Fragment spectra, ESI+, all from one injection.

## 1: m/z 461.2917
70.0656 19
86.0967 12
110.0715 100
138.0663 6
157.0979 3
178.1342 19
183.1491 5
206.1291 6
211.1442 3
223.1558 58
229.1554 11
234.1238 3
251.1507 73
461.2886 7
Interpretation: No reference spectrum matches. Tentative formulas, best first: C28H37N4O2+ (score 0.37, explains 88%). Fragments with one fitting formula: 138.0663 C6H8N3O+, 110.0715 C5H8N3+, 86.0967 C5H12N+, 70.0656 C4H8N+. Retention 4.0 min.

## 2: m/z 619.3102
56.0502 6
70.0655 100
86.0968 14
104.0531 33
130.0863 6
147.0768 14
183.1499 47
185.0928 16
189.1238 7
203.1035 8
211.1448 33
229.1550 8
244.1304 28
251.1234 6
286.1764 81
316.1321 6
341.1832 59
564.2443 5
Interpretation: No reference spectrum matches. Tentative formulas, best first: C29H43N6O9+ (score 0.14, explains 83%). Fragments with one fitting formula: 147.0768 C5H11N2O3+, 130.0863 C6H12NO2+, 86.0968 C5H12N+, 70.0655 C4H8N+. Retention 4.1 min.

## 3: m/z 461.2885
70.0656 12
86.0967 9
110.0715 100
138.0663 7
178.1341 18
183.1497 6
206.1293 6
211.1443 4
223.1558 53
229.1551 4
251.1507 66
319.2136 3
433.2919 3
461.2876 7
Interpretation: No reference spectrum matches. Tentative formulas, best first: C23H37N6O4+ (score 0.12, explains 98%). Fragments with one fitting formula: 138.0663 C6H8N3O+, 110.0715 C5H8N3+, 86.0967 C5H12N+, 70.0656 C4H8N+. Retention 4.1 min.

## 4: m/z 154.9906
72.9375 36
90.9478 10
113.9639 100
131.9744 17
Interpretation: Reads as inorganic or metal-containing ion. Retention 4.1 min.

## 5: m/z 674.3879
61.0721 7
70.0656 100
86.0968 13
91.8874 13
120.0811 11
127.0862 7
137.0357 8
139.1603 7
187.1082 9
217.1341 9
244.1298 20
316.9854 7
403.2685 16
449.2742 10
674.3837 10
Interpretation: Tentatively CCC(C)C(NC(=O)C(CC(C)C)NC(=O)C1CCCN1C(=O)C(Cc1ccccc1)NC(=O)C(N)CC(N)=O)C(=O)NC(C)C(=O)O or a related isomer (C33H51N7O8, [M+H]+). Likely class: Polypeptides. This scan alone may not settle the call. Retention 4.1 min.
Peaks:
70.0656 C4H8N+
86.0968 C5H12N+
120.0811 C8H10N+
127.0862 C6H11N2O+
137.0357 C6H5N2O2+
187.1082 C8H15N2O3+
217.1341 C13H17N2O+
244.1298 C10H18N3O4+
674.3837 C33H52N7O8+ (precursor)

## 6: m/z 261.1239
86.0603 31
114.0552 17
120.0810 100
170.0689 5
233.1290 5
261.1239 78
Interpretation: [M+H]+ of C14H16N2O3, probably cyclo(Phe-4-Hyp), O=C1C(Cc2ccccc2)N=C(O)C2CC(O)CN12. Retention 4.1 min.
Peaks:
86.0603 C4H8NO+
114.0552 C5H8NO2+
120.0810 C8H10N+ phenylalanine immonium
233.1290 C13H17N2O2+ (CO lost)
261.1239 C14H17N2O3+ (precursor)
Ranked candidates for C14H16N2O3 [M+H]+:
cyclo(Phe-4-Hyp), O=C1C(Cc2ccccc2)N=C(O)C2CC(O)CN12, p=0.73
cyclo(-L-Phe-D-6-Hyp), O=C1C(Cc2ccccc2)N=C(O)C2(O)CCCN12, p=0.10
none of these, p=0.17

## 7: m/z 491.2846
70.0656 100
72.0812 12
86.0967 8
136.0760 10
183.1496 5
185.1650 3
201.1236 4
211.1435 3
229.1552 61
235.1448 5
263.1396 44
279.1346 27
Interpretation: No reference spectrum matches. No confident formula. Fragments with one fitting formula: 136.0760 C8H10NO+, 86.0967 C5H12N+, 72.0812 C4H10N+, 70.0656 C4H8N+. Retention 4.2 min.

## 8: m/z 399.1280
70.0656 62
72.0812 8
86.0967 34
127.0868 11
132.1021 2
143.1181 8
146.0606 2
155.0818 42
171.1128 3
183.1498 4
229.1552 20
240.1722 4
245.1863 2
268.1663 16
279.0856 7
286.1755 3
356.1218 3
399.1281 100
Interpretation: [M+Na]+ of C17H20N4O6, probably Riboflavin, Cc1cc2nc3c(=O)[nH]c(=O)nc-3n(CC(O)C(O)C(O)CO)c2cc1C. Retention 4.2 min.
Peaks:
70.0656 C4H8N+
72.0812 C4H10N+
86.0967 C5H12N+
127.0868 C6H11N2O+
143.1181 C7H15N2O+
155.0818 C7H11N2O2+
171.1128 C8H15N2O2+
279.0856 C13H12N4NaO2+
356.1218 C16H19N3NaO5+ (HNCO lost)
399.1281 C17H20N4NaO6+ (precursor)
Ranked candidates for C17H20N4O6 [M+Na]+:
Riboflavin, Cc1cc2nc3c(=O)[nH]c(=O)nc-3n(CC(O)C(O)C(O)CO)c2cc1C, p=0.86
none of these, p=0.14

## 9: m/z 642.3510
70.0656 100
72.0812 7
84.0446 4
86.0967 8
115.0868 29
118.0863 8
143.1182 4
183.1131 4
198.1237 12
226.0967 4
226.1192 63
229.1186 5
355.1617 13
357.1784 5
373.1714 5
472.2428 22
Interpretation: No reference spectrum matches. No confident formula. Fragments with one fitting formula: 118.0863 C5H12NO2+, 115.0868 C5H11N2O+, 86.0967 C5H12N+, 72.0812 C4H10N+, 70.0656 C4H8N+. Retention 4.2 min.

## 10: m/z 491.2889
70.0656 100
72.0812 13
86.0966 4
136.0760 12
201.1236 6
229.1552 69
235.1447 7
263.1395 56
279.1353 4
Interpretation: Likely formula C25H38N4O6 ([M+H]+, ion C25H39N4O6+). Retention 4.2 min.
Peaks:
70.0656 C4H8N+
72.0812 C4H10N+
136.0760 C8H10NO+
201.1236 C9H17N2O3+
229.1552 C11H21N2O3+
235.1447 C13H19N2O2+
263.1395 C14H19N2O3+
Ranked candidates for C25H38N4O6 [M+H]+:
tyrosyl-l-valyl-l-prolyl-l-leucine, CC(C)CC(NC(=O)C1CCCN1C(=O)C(NC(=O)C(N)Cc1ccc(O)cc1)C(C)C)C(=O)O, p=0.18
CCC(C)C(NC(=O)C1CCCN1C(=O)C(NC(=O)C(N)Cc1ccc(O)cc1)C(C)C)C(=O)O (in silico), p=0.03
none of these, p=0.79

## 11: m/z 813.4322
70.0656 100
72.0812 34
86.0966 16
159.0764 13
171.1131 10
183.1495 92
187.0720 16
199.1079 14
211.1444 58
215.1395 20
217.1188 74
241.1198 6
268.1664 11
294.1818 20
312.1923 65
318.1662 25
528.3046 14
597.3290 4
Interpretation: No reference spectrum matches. No confident formula. Fragments with one fitting formula: 171.1131 C8H15N2O2+, 159.0764 C6H11N2O3+, 86.0966 C5H12N+, 72.0812 C4H10N+, 70.0656 C4H8N+. Retention 4.2 min.

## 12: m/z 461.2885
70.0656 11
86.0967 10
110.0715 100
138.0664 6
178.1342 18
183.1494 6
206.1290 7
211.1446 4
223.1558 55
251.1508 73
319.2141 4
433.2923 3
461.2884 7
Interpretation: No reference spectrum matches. Tentative formulas, best first: C23H37N6O4+ (score 0.10, explains 98%). Fragments with one fitting formula: 138.0664 C6H8N3O+, 110.0715 C5H8N3+, 86.0967 C5H12N+, 70.0656 C4H8N+. Retention 4.2 min.

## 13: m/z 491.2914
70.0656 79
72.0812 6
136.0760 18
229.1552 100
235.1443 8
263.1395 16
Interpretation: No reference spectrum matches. Tentative formulas, best first: C30H39N2O4+ (score 0.89, explains 100%). The first would be C30H38N2O4 as [M+H]+. If C30H39N2O4+: assigned ions: 263.1395 C14H19N2O3+, 235.1443 C13H19N2O2+, 229.1552 C11H21N2O3+, 136.0760 C8H10NO+, 72.0812 C4H10N+, 70.0656 C4H8N+. Retention 4.2 min.

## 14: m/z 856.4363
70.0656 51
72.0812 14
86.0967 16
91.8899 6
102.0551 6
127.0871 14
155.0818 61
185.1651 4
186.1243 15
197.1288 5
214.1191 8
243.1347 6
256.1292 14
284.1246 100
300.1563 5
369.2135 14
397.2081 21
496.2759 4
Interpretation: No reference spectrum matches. No confident formula. Fragments with one fitting formula: 155.0818 C7H11N2O2+, 127.0871 C6H11N2O+, 102.0551 C4H8NO2+, 86.0967 C5H12N+, 72.0812 C4H10N+, 70.0656 C4H8N+. Retention 4.3 min.

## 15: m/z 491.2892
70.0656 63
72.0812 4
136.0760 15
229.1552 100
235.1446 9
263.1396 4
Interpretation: Best ion formula, uncertain: C25H39N4O6+. Retention 4.3 min.
Peaks:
70.0656 C4H8N+
136.0760 C8H10NO+
229.1552 C11H21N2O3+
235.1446 C13H19N2O2+
263.1396 C14H19N2O3+

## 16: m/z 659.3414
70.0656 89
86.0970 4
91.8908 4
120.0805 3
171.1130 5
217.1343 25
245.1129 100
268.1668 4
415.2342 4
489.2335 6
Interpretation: Tentatively CC(NC(=O)C(N)C(C)C)C(=O)N1CCCC1C(=O)NC(Cc1ccccc1)C(=O)N1CCCC1C(=O)NC(CCC(=O)O)C(=O)O or a related isomer (C32H46N6O9, [M+H]+). Retention 4.3 min.
Peaks:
70.0656 C4H8N+
171.1130 C8H15N2O2+
217.1343 C13H17N2O+
245.1129 C10H17N2O5+
Ranked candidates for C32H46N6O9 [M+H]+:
CC(NC(=O)C(N)C(C)C)C(=O)N1CCCC1C(=O)NC(Cc1ccccc1)C(=O)N1CCCC1C(=O)NC(CCC(=O)O)C(=O)O, p=0.65
none of these, p=0.35

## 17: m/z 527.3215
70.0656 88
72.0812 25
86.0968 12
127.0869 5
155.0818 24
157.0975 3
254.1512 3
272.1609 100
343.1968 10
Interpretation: Best ion formula, uncertain: C24H43N6O7+. Retention 4.3 min.
Peaks:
70.0656 C4H8N+
72.0812 C4H10N+
86.0968 C5H12N+
127.0869 C6H11N2O+
155.0818 C7H11N2O2+
272.1609 C12H22N3O4+

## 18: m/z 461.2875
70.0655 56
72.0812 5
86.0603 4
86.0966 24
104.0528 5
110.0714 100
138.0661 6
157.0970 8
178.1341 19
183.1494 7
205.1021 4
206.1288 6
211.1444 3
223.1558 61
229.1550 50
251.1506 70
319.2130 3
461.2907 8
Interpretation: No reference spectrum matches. No confident formula. Fragments with one fitting formula: 157.0970 C7H13N2O2+, 138.0661 C6H8N3O+, 110.0714 C5H8N3+, 86.0966 C5H12N+, 70.0655 C4H8N+. Retention 4.3 min.

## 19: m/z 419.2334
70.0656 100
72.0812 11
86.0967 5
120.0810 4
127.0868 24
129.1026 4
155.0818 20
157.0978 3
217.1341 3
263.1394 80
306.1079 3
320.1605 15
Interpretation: Likely formula C18H34N4O5S ([M+H]+, ion C18H35N4O5S+). This scan alone may not settle the call. Retention 4.4 min.
Peaks:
70.0656 C4H8N+
72.0812 C4H10N+
86.0967 C5H12N+
120.0810 C8H10N+
127.0868 C6H11N2O+
129.1026 C6H13N2O+
155.0818 C7H11N2O2+
Ranked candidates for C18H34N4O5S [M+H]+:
CSCCC(N)C(=O)NC(CC(C)C)C(=O)NCC(=O)NC(C(=O)O)C(C)C (in silico), p=0.07
CCC(C)C(NC(=O)C(N)CCSC)C(=O)NCC(=O)NC(C(=O)O)C(C)C (in silico), p=0.05
none of these, p=0.88

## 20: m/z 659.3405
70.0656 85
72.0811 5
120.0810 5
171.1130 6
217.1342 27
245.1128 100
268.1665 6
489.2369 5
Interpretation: Tentatively CC(NC(=O)C(N)C(C)C)C(=O)N1CCCC1C(=O)NC(Cc1ccccc1)C(=O)N1CCCC1C(=O)NC(CCC(=O)O)C(=O)O or a related isomer (C32H46N6O9, [M+H]+). Likely class: Carboxylic acids and derivatives. Retention 4.4 min.
Peaks:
70.0656 C4H8N+
72.0811 C4H10N+
120.0810 C8H10N+
171.1130 C8H15N2O2+
217.1342 C13H17N2O+
245.1128 C10H17N2O5+
268.1665 C13H22N3O3+
Ranked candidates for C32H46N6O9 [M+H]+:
CC(NC(=O)C(N)C(C)C)C(=O)N1CCCC1C(=O)NC(Cc1ccccc1)C(=O)N1CCCC1C(=O)NC(CCC(=O)O)C(=O)O, p=0.65
none of these, p=0.35

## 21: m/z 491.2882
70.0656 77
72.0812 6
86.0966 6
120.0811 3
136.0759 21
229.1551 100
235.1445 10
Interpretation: Best ion formula, uncertain: C25H39N4O6+. Retention 4.4 min.
Peaks:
70.0656 C4H8N+
72.0812 C4H10N+
86.0966 C5H12N+
136.0759 C8H10NO+
229.1551 C11H21N2O3+
235.1445 C13H19N2O2+

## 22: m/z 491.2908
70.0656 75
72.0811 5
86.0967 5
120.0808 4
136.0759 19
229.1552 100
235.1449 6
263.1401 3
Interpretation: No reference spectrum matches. Tentative formulas, best first: C30H39N2O4+ (score 0.32, explains 90%). Fragments with one fitting formula: 136.0759 C8H10NO+, 72.0811 C4H10N+, 70.0656 C4H8N+. Retention 4.4 min.

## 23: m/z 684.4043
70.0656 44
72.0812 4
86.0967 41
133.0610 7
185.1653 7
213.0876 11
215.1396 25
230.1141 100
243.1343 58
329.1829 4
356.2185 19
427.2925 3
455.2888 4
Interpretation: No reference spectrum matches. No confident formula. Fragments with one fitting formula: 86.0967 C5H12N+, 70.0656 C4H8N+. Retention 4.4 min.

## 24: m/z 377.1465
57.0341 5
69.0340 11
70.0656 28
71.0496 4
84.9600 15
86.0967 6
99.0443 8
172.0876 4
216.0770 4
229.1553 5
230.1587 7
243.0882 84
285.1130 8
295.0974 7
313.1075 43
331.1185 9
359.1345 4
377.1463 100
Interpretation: [M+H]+ of C17H20N4O6, probably Riboflavin, Cc1cc2nc3c(=O)[nH]c(=O)nc-3n(CC(O)C(O)C(O)CO)c2cc1C. Retention 4.5 min.
Peaks:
57.0341 C3H5O+
69.0340 C4H5O+
70.0656 C4H8N+
71.0496 C4H7O+
86.0967 C5H12N+
99.0443 C5H7O2+
172.0876 C10H10N3+
216.0770 C11H10N3O2+
243.0882 C12H11N4O2+ (*n1c2nc(=O)[nH]c(=O)c-2nc2cc(C)c(C)cc21)
359.1345 C17H19N4O5+ (H2O lost)
377.1463 C17H21N4O6+ (precursor)
Ranked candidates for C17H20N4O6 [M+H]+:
Riboflavin, Cc1cc2nc3c(=O)[nH]c(=O)nc-3n(CC(O)C(O)C(O)CO)c2cc1C, p=0.89
none of these, p=0.11

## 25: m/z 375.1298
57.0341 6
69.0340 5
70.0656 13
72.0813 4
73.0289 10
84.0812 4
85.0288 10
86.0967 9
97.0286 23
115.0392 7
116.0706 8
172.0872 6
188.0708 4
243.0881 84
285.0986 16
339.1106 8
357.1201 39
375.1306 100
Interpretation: Likely formula C17H18N4O6 ([M+H]+, ion C17H19N4O6+). Likely class: Pteridines and derivatives. Retention 4.5 min.
Peaks:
57.0341 C3H5O+
69.0340 C4H5O+
70.0656 C4H8N+
72.0813 C4H10N+
73.0289 C3H5O2+
84.0812 C5H10N+
85.0288 C4H5O2+
86.0967 C5H12N+
97.0286 C5H5O2+
115.0392 C5H7O3+
116.0706 C5H10NO2+
172.0872 C10H10N3+
188.0708 C11H10NO2+
243.0881 C12H11N4O2+
285.0986 C14H13N4O3+ (C3H6O3 lost)
357.1201 C17H17N4O5+ (H2O lost)
375.1306 C17H19N4O6+ (precursor)
Ranked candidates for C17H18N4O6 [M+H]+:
Vitamin B2 aldehyde, Cc1cc2nc3c(=O)[nH]c(=O)nc-3n(CC(O)C(O)C(O)C=O)c2cc1C, p=0.30
Cc1cc2nc3c(=O)[nH]c(=O)nc-3n(CC3OC(O)C(O)C3O)c2cc1C, p=0.14
none of these, p=0.56

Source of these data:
Source: Clostridium coccoides
Acquired on: Q Exactive
Method: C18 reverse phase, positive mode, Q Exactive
Extract: methanol-water (1:1)
Medium: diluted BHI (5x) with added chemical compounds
Time: 48 h
Setting: anaerobic culture
Project: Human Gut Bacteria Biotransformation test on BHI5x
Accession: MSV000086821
